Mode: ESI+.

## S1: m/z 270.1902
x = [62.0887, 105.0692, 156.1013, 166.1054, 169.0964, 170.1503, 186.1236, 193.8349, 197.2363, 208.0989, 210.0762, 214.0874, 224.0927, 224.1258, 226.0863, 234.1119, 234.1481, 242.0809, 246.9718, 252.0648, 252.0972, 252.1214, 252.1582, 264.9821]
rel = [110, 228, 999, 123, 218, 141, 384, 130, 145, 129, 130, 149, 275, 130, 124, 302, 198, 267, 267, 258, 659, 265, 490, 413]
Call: Ion formula C11H28NO6+; adduct and structure open. This scan alone may not settle the call. Elutes at 180 s.

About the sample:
Source given for the study: environmental samples
Mass spectrometer: LTQ Orbitrap Elite
Material: sea spray aerosol on filter
Study: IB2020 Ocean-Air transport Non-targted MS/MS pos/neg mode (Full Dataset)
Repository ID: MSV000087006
